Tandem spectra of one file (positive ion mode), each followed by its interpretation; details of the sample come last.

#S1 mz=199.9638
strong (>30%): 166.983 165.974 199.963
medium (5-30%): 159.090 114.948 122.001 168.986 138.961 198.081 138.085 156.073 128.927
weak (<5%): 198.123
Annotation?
Tentative composition C7H6NS3+. A better scan would help confirm this. Some main peaks are unassigned, so the spectrum may be mixed. RT = 8.7 min

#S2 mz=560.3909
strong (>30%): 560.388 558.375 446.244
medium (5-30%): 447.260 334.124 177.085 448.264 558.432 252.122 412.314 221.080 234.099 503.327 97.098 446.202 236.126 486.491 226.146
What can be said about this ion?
Tentative composition C31H55NNaO6+. A better scan would help confirm this. RT = 8.3 min

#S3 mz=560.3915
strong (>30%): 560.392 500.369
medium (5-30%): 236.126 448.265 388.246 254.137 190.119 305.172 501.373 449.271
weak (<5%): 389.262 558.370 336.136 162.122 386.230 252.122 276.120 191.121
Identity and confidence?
Ion C31H55NNaO6+, likely [M+Na]+ of C31H55NO6; structure open. RT = 8.4 min.
Peak assignments: 560.392 precursor; 500.369 C29H51NNaO4+ (loss of C2H4O2); 448.265 C23H39NNaO6+ (loss of C8H16); 388.246 C21H35NNaO4+ (loss of C10H20O2); 386.230 C21H33NNaO4+ (loss of C10H22O2); 276.120 C13H19NNaO4+; 252.122 C13H18NO4+; 190.119 C10H17NNaO+

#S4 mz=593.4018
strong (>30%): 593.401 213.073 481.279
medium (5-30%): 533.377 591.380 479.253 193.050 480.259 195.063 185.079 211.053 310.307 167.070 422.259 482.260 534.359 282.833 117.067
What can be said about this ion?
Ion C32H58NaO8+, likely [M+Na]+ of C32H58O8; structure open. A better scan would help confirm this. RT = 8.7 min.
Candidates for C32H58O8 [M+Na]+, with the chance of each: tris(2-ethylhexyl) 2-acetyloxypropane-1,2,3-tricarboxylate, CCCCC(CC)COC(=O)CC(CC(=O)OCC(CC)CCCC)(OC(C)=O)C(=O)OCC(CC)CCCC 0.24; other 0.76
Peak assignments: 593.401 precursor; 533.377 C30H54NaO6+ (loss of C2H4O2); 481.279 C24H42NaO8+ (loss of C8H16); 195.063 C8H12NaO4+; 193.050 C10H9O4+; 185.079 C7H14NaO4+; 167.070 C9H11O3+

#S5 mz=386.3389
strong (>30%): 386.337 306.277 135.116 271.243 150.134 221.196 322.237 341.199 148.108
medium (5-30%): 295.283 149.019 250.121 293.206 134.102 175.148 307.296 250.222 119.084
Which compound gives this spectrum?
Ranked ion formulas (unconfirmed): C26H44NO+ (32% of fragment height). RT = 8.5 min

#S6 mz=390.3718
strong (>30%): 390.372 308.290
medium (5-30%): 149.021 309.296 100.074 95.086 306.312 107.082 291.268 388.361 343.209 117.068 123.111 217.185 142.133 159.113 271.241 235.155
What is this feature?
Tentative composition C26H48NO+. A better scan would help confirm this. Some main peaks are unassigned, so the spectrum may be mixed. RT = 8.7 min

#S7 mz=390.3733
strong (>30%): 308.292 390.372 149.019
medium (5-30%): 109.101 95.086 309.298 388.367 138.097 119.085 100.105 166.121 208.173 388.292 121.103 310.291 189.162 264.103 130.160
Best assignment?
Tentative composition C26H48NO+. RT = 8.7 min

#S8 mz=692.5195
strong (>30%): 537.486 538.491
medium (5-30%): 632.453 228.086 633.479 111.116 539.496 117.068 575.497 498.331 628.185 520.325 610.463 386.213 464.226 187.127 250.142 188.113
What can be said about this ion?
A weak lead: PA 34:1, C37H71O8P, [M+NH4]+. RT = 8.6 min.
Peak assignments: 633.479 C35H70O7P+ (loss of C2H5NO); 537.486 C34H65O4+ (loss of C3H10NO4P); 250.142 C14H20NO3+; 228.086 C10H14NO5+; 111.116 C8H15+

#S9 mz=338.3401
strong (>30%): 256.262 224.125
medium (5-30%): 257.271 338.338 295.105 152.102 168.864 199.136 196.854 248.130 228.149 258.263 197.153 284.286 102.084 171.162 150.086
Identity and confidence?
The ion is C22H44NO+. A better scan would help confirm this. RT = 8.9 min

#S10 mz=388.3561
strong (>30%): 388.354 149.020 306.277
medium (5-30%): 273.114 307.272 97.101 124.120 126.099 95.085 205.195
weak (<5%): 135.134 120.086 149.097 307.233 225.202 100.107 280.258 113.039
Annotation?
The ion is C26H46NO+. A better scan would help confirm this. RT = 8.6 min

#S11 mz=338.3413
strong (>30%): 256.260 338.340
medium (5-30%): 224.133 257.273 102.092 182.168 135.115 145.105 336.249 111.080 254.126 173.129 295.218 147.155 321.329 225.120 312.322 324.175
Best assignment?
Tentative composition C22H44NO+. A better scan would help confirm this. Some main peaks are unassigned, so the spectrum may be mixed. RT = 8.8 min

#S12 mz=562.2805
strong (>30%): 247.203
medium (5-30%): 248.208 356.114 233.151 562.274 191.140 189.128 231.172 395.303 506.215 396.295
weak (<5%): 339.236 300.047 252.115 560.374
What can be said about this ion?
No confident match or formula. RT = 8.7 min

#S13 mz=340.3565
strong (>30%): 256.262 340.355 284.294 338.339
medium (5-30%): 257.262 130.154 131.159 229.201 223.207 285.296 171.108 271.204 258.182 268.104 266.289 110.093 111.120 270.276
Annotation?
Ion C22H46NO+, likely [M+H]+ of C22H45NO; structure open. A better scan would help confirm this. RT = 8.8 min.
Candidates for C22H45NO [M+H]+, with the chance of each: N-hexylhexadecanamide, CCCCCCCCCCCCCCCC(=O)NCCCCCC 0.12; other 0.88
Peak assignments: 340.355 precursor; 284.294 C18H38NO+ (loss of C4H8); 256.262 C16H34NO+ (loss of C6H12)

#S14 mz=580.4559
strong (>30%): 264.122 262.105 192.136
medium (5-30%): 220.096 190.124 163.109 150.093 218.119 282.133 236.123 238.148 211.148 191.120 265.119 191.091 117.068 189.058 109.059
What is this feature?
Tentative composition C34H62NO6+. Another ion of the same compound would help confirm this. RT = 8.9 min.
Peak assignments: 282.133 C14H20NO5+; 264.122 C14H18NO4+; 262.105 C14H16NO4+; 220.096 C12H14NO3+; 218.119 C13H16NO2+; 211.148 C16H19+; 191.091 C8H15O5+; 190.124 C12H16NO+

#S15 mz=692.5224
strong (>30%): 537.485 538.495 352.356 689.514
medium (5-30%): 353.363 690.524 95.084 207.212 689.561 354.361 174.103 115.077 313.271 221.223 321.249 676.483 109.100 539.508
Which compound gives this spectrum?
Ion C37H75NO8P+, likely [M+H]+ of C37H74NO8P; structure open. Likely class: Glycerophospholipids. RT = 8.6 min.
Candidates for C37H74NO8P [M+H]+, with the chance of each: CCCCCCCCCCCCCCCC(=O)OCC(COP(=O)(O)OCCNC)OC(=O)CCCCCCCCCCCCCC 0.06; CCCCCCCCCCCCCCCC(=O)OC(COC(=O)CCCCCCCCCCCCCC)COP(=O)(O)OCCNC 0.04; other 0.90
Peak assignments: 537.485 C34H65O4+ (loss of C3H10NO4P); 352.356 C23H46NO+; 313.271 C19H37O3+; 109.100 C8H13+; 95.084 C7H11+

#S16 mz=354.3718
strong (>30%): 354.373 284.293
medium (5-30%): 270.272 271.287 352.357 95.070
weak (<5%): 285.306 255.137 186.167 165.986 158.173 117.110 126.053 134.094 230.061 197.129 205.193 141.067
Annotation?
Ion C23H48NO+, likely [M+H]+ of C23H47NO; structure open. RT = 8.8 min.
Peak assignments: 354.373 precursor; 284.293 C18H38NO+ (loss of C5H10)

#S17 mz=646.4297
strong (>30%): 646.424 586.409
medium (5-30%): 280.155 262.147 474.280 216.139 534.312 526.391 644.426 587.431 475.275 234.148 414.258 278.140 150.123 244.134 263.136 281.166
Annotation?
Tentative composition C35H61NNaO8+. A better scan would help confirm this. RT = 8.4 min.
Peak assignments: 646.424 precursor; 587.431 C34H60NaO6+ (loss of CHNO2); 526.391 C33H52NO4+ (loss of C2H9NaO4); 474.280 C25H41NNaO6+ (loss of C10H20O2); 280.155 C15H22NO4+; 278.140 C15H20NO4+; 244.134 C15H18NO2+; 216.139 C14H18NO+

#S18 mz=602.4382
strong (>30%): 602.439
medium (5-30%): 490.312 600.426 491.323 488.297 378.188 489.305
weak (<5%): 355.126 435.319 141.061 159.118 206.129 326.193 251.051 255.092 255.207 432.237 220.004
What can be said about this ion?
Tentative composition C34H61NNaO6+. A better scan would help confirm this. RT = 8.9 min.
Peak assignments: 602.439 precursor; 490.312 C26H45NNaO6+ (loss of C8H16); 488.297 C26H43NNaO6+ (loss of C8H18); 432.237 C22H35NNaO6+ (loss of C12H26); 378.188 C18H29NNaO6+; 251.051 C10H12NaO6+

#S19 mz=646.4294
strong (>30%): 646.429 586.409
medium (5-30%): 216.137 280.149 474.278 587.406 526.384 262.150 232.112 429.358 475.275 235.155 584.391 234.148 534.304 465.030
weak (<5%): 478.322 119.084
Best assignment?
Ion C35H61NNaO8+, likely [M+Na]+ of C35H61NO8; structure open. A better scan would help confirm this. RT = 8.4 min.
Peak assignments: 646.429 precursor; 534.304 C27H45NNaO8+ (loss of C8H16); 474.278 C25H41NNaO6+ (loss of C10H20O2); 429.358 C25H49O5+; 234.148 C14H20NO2+; 232.112 C17H14N+; 216.137 C14H18NO+

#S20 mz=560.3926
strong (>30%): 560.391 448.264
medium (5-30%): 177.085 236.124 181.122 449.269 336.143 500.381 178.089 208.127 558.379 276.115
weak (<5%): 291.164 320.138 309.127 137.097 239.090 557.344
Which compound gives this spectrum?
Ion C31H55NNaO6+, likely [M+Na]+ of C31H55NO6; structure open. A better scan would help confirm this. RT = 8.3 min.
Peak assignments: 560.391 precursor; 448.264 C23H39NNaO6+ (loss of C8H16); 336.143 C15H23NNaO6+; 236.124 C11H19NNaO3+; 181.122 C11H17O2+; 137.097 C9H13O+

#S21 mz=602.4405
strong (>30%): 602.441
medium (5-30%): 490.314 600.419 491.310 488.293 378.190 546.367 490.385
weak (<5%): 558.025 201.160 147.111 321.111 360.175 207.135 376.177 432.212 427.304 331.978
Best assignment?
Tentative composition C34H61NNaO6+. A better scan would help confirm this. RT = 8.9 min

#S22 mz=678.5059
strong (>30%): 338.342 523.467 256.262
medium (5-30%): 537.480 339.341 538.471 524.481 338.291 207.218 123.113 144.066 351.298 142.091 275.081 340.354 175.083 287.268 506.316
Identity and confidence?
Ion C36H73NO8P+, likely [M+H]+ of C36H72NO8P; structure open. Likely class: Glycerophospholipids. RT = 8.4 min.
Candidates for C36H72NO8P [M+H]+, with the chance of each: CCCCCCCCCCCCCCC(=O)OCC(COP(=O)(O)OCCNC)OC(=O)CCCCCCCCCCCCCC 0.30; CCCCCCCCCCCCCCC(=O)OCC(COP(=O)(O)OCCCN)OC(=O)CCCCCCCCCCCCCC 0.09; CCCCCCCCCCCCCCCCCCCC(=O)NCCOP(=O)(O)OCC(O)COC(=O)CCCCCCCCCC 0.03; other 0.58
Peak assignments: 523.467 C33H63O4+ (loss of C3H10NO4P); 340.354 C22H46NO+; 338.342 C22H44NO+; 275.081 C15H16O3P+; 256.262 C16H34NO+; 144.066 C6H10NO3+

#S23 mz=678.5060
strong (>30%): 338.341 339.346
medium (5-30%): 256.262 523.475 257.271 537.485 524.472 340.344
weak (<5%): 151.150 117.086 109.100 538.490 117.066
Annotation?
Ion C36H73NO8P+, likely [M+H]+ of C36H72NO8P; structure open. Likely class: Glycerophospholipids. RT = 8.3 min.
Candidates for C36H72NO8P [M+H]+, with the chance of each: CCCCCCCCCCCCCCCCCCCC(=O)NCCOP(=O)(O)OCC(O)COC(=O)CCCCCCCCCC 0.26; CCCCCCCCCCCCCCCC(=O)OCC(COP(=O)(O)OCCNC)OC(=O)CCCCCCCCCCCCC 0.04; other 0.70
Peak assignments: 537.485 C34H65O4+ (loss of C2H8NO4P); 523.475 C33H63O4+ (loss of C3H10NO4P); 338.341 C22H44NO+; 256.262 C16H34NO+

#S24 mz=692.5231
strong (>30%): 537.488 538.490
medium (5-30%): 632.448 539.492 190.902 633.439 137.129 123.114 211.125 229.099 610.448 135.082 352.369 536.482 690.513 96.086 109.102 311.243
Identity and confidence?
Ion C37H75NO8P+, likely [M+NH4]+ of C37H71O8P; structure open. Likely class: Glycerophospholipids. RT = 8.6 min.
Peak assignments: 610.448 C31H65NO8P+ (loss of C6H10); 537.488 C34H65O4+ (loss of C3H10NO4P); 536.482 C30H67NO4P+ (loss of C7H8O4); 109.102 C8H13+

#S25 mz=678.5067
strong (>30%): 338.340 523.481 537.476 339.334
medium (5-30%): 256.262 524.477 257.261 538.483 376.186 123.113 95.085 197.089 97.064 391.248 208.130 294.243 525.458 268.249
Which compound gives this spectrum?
Tentative composition C36H73NO8P+. RT = 8.4 min.
Peak assignments: 538.483 C33H64NO4+ (loss of C3H9O4P); 338.340 C22H44NO+; 294.243 C18H32NO2+; 256.262 C16H34NO+; 97.064 C6H9O+; 95.085 C7H11+

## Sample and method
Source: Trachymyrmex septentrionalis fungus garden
Instrument: maXis
Preparation in this study: Fungus garden extracted with DCM:MeOH 2:1; UPLC on Kinetex 1.7 um C18 column (50x2.1 mm) with maXis Q-TOF (Bruker) ESI MS/MS.
Study design: Fungus gardens of the ant Trachymyrmex septentrionalis were extracted and profiled by LC-MS/MS for metabolomics. Samples are numbered fungus garden extracts with no explicit treatment groups, alongside methanol blanks and standard mixes.
Sample: extract: DCM:MeOH 2:1; method: C18 UHPLC, maXis Q-TOF ESI; material: fungus garden
Title: 20180213 NSF FGA metadata MassIVE
Tags: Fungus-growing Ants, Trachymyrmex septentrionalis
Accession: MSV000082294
